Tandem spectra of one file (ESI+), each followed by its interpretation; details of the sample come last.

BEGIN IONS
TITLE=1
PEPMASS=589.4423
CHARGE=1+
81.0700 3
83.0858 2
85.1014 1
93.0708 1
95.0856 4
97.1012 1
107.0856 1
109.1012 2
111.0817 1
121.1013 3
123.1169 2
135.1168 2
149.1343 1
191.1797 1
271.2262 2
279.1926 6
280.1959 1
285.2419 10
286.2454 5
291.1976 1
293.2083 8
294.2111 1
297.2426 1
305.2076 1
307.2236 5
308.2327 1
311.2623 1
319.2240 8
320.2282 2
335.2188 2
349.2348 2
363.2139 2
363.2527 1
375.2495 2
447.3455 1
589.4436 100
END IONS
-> Best ion formula, uncertain: C34H62NaO6+. tR 526 s.
Peak formulas, by exact mass: 81.0700: C6H9+ | 83.0858: C6H11+ | 85.1014: C6H13+ | 93.0708: C7H9+ | 95.0856: C7H11+ | 97.1012: C7H13+ | 107.0856: C8H11+ | 109.1012: C8H13+ | 191.1797: C14H23+ | 271.2262: C16H31O3+ | 279.1926: C15H28NaO3+ | 285.2419: C17H33O3+ | 293.2083: C16H30NaO3+ | 297.2426: C18H33O3+ | 305.2076: C17H30NaO3+ | 307.2236: C17H32NaO3+ | 319.2240: C18H32NaO3+ | 335.2188: C18H32NaO4+ | 349.2348: C19H34NaO4+ | 363.2139: C19H32NaO5+ | 375.2495: C21H36NaO4+ | 589.4436: precursor

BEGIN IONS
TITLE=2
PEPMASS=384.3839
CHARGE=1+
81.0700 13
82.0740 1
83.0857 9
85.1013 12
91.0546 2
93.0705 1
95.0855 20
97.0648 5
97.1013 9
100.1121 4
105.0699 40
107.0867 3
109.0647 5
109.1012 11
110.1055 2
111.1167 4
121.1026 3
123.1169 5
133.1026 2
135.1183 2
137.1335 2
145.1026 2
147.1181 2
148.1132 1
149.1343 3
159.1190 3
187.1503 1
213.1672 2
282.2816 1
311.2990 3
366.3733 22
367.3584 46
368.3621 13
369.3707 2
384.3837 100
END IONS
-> Ion C24H50NO2+, likely [M+H]+ of C24H49NO2; structure open. tR 522 s.
Ranked candidates for C24H49NO2 [M+H]+: NAE 22:0, CCCCCCCCCCCCCCCCCCCCCC(=O)NCCO (0.25) | something else (0.75)
Peak formulas, by exact mass: 81.0700: C6H9+ | 83.0857: C6H11+ | 85.1013: C6H13+ | 95.0855: C7H11+ | 97.0648: C6H9O+ | 97.1013: C7H13+ | 100.1121: C6H14N+ | 105.0699: C8H9+ | 109.0647: C7H9O+ | 109.1012: C8H13+ | 111.1167: C8H15+ | 137.1335: C10H17+ | 366.3733: C24H48NO+ loss of H2O | 367.3584: C24H47O2+ loss of NH3 | 384.3837: precursor

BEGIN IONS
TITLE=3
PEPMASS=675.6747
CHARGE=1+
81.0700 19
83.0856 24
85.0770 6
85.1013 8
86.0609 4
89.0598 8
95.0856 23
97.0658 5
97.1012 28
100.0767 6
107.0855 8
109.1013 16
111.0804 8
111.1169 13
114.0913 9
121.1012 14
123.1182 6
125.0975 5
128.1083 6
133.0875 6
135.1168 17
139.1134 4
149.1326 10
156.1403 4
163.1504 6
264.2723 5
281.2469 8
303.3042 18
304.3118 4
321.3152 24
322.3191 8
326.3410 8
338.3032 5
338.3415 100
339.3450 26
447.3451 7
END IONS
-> Tentatively the lipid FA 22:1 amide (C22H43NO, [2M+H]+). Another ion of the same compound would help confirm this. tR 523 s.
Peak formulas, by exact mass: 81.0700: C6H9+ | 83.0856: C6H11+ | 85.0770: C4H9N2+ | 85.1013: C6H13+ | 86.0609: C4H8NO+ | 95.0856: C7H11+ | 97.0658: C6H9O+ | 97.1012: C7H13+ | 100.0767: C5H10NO+ | 107.0855: C8H11+ | 109.1013: C8H13+ | 111.0804: C7H11O+ | 111.1169: C8H15+ | 114.0913: C6H12NO+ | 281.2469: C18H33O2+ | 303.3042: C22H39+ | 321.3152: C22H41O+ | 326.3410: C21H44NO+ | 338.3415: C22H44NO+

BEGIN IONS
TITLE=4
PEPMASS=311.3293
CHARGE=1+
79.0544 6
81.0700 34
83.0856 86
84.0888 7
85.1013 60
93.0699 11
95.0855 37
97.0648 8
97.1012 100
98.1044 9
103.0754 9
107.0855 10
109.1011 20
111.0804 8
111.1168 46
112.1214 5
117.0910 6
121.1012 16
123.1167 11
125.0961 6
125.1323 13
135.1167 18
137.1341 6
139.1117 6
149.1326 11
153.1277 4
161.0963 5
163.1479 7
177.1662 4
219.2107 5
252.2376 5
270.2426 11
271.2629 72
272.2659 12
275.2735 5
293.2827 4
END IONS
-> Best ion formula, uncertain: C21H43O+. This scan alone may not settle the call. tR 532 s.
Peak formulas, by exact mass: 81.0700: C6H9+ | 83.0856: C6H11+ | 85.1013: C6H13+ | 95.0855: C7H11+ | 97.1012: C7H13+ | 109.1011: C8H13+ | 111.1168: C8H15+ | 125.1323: C9H17+

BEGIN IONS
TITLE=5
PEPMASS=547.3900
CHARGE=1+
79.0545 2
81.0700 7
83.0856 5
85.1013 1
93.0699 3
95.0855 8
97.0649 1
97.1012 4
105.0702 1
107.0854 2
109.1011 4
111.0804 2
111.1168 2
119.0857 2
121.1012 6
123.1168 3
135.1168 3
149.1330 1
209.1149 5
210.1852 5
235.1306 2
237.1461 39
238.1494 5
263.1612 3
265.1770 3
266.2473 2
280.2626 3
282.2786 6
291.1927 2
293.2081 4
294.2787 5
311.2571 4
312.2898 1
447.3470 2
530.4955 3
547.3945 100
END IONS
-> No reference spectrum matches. No formula scored well. Fragments with one fitting formula: 109.1011 C8H13+, 107.0854 C8H11+, 97.1012 C7H13+, 95.0855 C7H11+, 93.0699 C7H9+, 83.0856 C6H11+, 81.0700 C6H9+. tR 526 s.

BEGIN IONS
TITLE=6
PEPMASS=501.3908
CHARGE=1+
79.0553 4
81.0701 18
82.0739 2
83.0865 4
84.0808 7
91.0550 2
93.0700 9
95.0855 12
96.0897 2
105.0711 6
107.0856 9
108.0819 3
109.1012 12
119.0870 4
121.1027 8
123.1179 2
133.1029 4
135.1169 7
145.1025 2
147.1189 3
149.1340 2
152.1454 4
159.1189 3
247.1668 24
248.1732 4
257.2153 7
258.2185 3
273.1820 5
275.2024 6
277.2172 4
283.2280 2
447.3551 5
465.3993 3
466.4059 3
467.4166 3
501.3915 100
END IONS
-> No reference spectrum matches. No formula scored well. Fragments with one fitting formula: 109.1012 C8H13+, 107.0856 C8H11+, 95.0855 C7H11+, 93.0700 C7H9+, 91.0550 C7H7+, 84.0808 C5H10N+, 81.0701 C6H9+. tR 536 s.

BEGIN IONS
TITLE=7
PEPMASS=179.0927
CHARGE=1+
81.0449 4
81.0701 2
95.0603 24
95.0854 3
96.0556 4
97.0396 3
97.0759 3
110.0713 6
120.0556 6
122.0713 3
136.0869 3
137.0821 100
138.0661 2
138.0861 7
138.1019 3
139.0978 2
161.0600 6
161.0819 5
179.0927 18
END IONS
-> Ion C8H11N4O+, likely [M+H]+ of C8H10N4O; structure open. tR 531 s.
Peak formulas, by exact mass: 81.0449: C4H5N2+ loss of C4H6N2O | 95.0603: C5H7N2+ loss of C3H4N2O | 96.0556: C4H6N3+ loss of C4H5NO | 110.0713: C5H8N3+ loss of C3H3NO | 120.0556: C6H6N3+ loss of C2H5NO | 137.0821: C6H9N4+ loss of C2H2O | 161.0819: C8H9N4+ loss of H2O | 179.0927: precursor

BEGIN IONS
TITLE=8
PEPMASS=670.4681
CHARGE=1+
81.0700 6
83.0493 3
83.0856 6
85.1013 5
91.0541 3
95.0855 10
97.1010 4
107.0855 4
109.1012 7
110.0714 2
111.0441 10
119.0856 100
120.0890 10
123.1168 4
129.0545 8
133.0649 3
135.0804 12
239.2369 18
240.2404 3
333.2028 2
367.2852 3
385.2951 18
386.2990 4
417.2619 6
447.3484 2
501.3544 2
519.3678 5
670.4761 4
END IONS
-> Ion C40H64NO7+, likely [M+NH4]+ of C40H60O7; structure open. tR 526 s.
Peak formulas, by exact mass: 81.0700: C6H9+ | 83.0856: C6H11+ | 85.1013: C6H13+ | 95.0855: C7H11+ | 109.1012: C8H13+ | 111.0441: C6H7O2+ | 119.0856: C9H11+ | 129.0545: C6H9O3+ | 135.0804: C9H11O+ | 239.2369: C16H31O+ | 385.2951: C22H41O5+ | 417.2619: C25H37O5+ | 519.3678: C31H51O6+

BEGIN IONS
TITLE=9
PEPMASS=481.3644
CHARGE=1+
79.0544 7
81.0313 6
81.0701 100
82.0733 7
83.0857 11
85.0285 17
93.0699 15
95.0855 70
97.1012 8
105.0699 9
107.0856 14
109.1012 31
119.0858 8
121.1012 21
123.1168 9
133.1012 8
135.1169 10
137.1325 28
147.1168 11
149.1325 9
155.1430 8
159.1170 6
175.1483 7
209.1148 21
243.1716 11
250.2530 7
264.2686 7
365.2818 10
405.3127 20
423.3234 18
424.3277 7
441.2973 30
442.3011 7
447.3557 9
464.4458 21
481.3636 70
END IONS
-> Ion C30H50NaO3+, likely [M+Na]+ of C30H50O3; structure open. Another ion of the same compound would help confirm this. tR 522 s.
Peak formulas, by exact mass: 79.0544: C6H7+ | 81.0313: C3H6NaO+ | 81.0701: C6H9+ | 83.0857: C6H11+ | 85.0285: C4H5O2+ | 93.0699: C7H9+ | 95.0855: C7H11+ | 97.1012: C7H13+ | 105.0699: C8H9+ | 107.0856: C8H11+ | 109.1012: C8H13+ | 119.0858: C9H11+ | 133.1012: C10H13+ | 137.1325: C10H17+ | 147.1168: C11H15+ | 155.1430: C10H19O+ | 159.1170: C12H15+ | 175.1483: C13H19+ | 209.1148: C10H18NaO3+ | 243.1716: C15H24NaO+ | 365.2818: C24H38NaO+ | 405.3127: C27H42NaO+ loss of C3H8O2 | 423.3234: C27H44NaO2+ loss of C3H6O | 481.3636: precursor

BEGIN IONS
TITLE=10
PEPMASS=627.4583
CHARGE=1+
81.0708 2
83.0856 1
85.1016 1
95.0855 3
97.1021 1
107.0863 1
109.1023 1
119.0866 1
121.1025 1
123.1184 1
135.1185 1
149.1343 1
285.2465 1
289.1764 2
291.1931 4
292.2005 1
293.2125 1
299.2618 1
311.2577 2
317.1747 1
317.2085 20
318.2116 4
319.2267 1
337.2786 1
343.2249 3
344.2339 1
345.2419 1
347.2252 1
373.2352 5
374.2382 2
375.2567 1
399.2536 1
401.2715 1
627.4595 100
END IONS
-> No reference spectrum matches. No formula scored well. Fragments with one fitting formula: 97.1021 C7H13+, 95.0855 C7H11+, 83.0856 C6H11+, 81.0708 C6H9+. tR 532 s.

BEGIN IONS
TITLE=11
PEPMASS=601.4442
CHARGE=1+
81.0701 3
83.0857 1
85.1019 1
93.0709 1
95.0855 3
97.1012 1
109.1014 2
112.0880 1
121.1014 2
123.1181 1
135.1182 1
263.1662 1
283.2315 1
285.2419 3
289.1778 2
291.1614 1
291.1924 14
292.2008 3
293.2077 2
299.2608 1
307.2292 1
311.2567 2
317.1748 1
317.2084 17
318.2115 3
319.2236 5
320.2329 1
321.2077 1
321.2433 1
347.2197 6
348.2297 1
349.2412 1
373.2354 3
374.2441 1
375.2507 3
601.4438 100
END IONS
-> Best ion formula, uncertain: C35H62NaO6+. tR 530 s.
Peak formulas, by exact mass: 81.0701: C6H9+ | 83.0857: C6H11+ | 85.1019: C6H13+ | 93.0709: C7H9+ | 95.0855: C7H11+ | 97.1012: C7H13+ | 109.1014: C8H13+ | 285.2419: C17H33O3+ | 289.1778: C16H26NaO3+ | 291.1924: C16H28NaO3+ | 293.2077: C16H30NaO3+ | 317.1748: C19H25O4+ | 317.2084: C18H30NaO3+ | 319.2236: C18H32NaO3+ | 321.2077: C19H29O4+ | 321.2433: C20H33O3+ | 347.2197: C19H32NaO4+ | 373.2354: C21H34NaO4+ | 375.2507: C21H36NaO4+ | 601.4438: precursor

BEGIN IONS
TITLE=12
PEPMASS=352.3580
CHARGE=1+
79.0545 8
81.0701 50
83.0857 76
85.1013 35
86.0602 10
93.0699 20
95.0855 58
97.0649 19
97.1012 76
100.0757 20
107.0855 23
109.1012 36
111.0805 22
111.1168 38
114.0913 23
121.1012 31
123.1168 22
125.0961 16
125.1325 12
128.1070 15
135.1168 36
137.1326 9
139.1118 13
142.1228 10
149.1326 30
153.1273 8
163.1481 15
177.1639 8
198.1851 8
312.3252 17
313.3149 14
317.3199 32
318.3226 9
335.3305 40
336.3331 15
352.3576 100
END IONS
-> Tentatively the lipid FA 23:1 amide (C23H45NO, [M+H]+). tR 524 s.
Peak formulas, by exact mass: 79.0545: C6H7+ | 81.0701: C6H9+ | 83.0857: C6H11+ | 85.1013: C6H13+ | 86.0602: C4H8NO+ | 93.0699: C7H9+ | 95.0855: C7H11+ | 97.0649: C6H9O+ | 97.1012: C7H13+ | 100.0757: C5H10NO+ | 107.0855: C8H11+ | 109.1012: C8H13+ | 111.0805: C7H11O+ | 111.1168: C8H15+ | 114.0913: C6H12NO+ | 125.0961: C8H13O+ | 125.1325: C9H17+ | 128.1070: C7H14NO+ | 137.1326: C10H17+ | 139.1118: C9H15O+ | 142.1228: C8H16NO+ | 153.1273: C10H17O+ | 163.1481: C12H19+ | 177.1639: C13H21+ | 198.1851: C12H24NO+ | 312.3252: C20H42NO+ loss of C3H4 | 317.3199: C23H41+ loss of H2O + NH3 | 335.3305: C23H43O+ loss of NH3 | 352.3576: precursor

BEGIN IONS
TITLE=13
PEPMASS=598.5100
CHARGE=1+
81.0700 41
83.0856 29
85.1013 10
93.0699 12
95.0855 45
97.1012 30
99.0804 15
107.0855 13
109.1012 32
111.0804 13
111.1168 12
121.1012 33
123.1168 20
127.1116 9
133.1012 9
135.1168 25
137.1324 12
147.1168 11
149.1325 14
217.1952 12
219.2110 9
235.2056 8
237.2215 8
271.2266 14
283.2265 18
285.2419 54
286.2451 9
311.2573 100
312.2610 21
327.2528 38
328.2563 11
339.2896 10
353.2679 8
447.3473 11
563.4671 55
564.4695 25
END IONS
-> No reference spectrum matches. No formula scored well. Fragments with one fitting formula: 147.1168 C11H15+, 137.1324 C10H17+, 133.1012 C10H13+, 111.1168 C8H15+, 109.1012 C8H13+, 107.0855 C8H11+, 97.1012 C7H13+, 95.0855 C7H11+, 93.0699 C7H9+, 85.1013 C6H13+, 83.0856 C6H11+, 81.0700 C6H9+. tR 535 s.

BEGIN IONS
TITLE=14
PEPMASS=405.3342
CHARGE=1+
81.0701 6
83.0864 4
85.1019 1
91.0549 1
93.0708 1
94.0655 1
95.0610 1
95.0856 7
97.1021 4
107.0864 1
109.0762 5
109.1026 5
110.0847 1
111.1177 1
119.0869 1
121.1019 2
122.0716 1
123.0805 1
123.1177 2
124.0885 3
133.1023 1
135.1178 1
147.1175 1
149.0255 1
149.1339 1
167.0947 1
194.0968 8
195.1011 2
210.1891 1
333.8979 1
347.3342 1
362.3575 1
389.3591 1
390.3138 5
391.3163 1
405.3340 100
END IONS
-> Composition C24H46NaO3+; not identified further. Another ion of the same compound would help confirm this. tR 528 s.

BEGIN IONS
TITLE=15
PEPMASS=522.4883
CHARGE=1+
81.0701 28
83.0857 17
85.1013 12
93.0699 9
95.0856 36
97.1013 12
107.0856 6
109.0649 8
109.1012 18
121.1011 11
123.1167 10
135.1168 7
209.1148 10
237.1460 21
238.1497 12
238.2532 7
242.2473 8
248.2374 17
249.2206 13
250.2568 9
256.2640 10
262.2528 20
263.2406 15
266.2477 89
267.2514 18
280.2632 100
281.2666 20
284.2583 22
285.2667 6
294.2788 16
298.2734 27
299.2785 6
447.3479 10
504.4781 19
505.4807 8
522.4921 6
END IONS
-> Composition C33H64NO3+; not identified further. tR 524 s.
Peak formulas, by exact mass: 81.0701: C6H9+ | 83.0857: C6H11+ | 85.1013: C6H13+ | 93.0699: C7H9+ | 95.0856: C7H11+ | 97.1013: C7H13+ | 107.0856: C8H11+ | 109.0649: C7H9O+ | 109.1012: C8H13+ | 238.2532: C16H32N+ | 242.2473: C15H32NO+ | 248.2374: C17H30N+ | 249.2206: C17H29O+ | 256.2640: C16H34NO+ | 262.2528: C18H32N+ | 266.2477: C17H32NO+ | 280.2632: C18H34NO+ | 284.2583: C17H34NO2+ | 294.2788: C19H36NO+ | 298.2734: C18H36NO2+ | 504.4781: C33H62NO2+ loss of H2O | 522.4921: precursor

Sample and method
Listed for the study as a whole: Homo sapiens, Propionibacterium acnes
Instrument: Q Exactive
Preparation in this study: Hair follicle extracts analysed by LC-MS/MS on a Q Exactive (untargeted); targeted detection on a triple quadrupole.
Run details: material: hair follicle extract
Title: hair follicles propimycin detection
Keywords: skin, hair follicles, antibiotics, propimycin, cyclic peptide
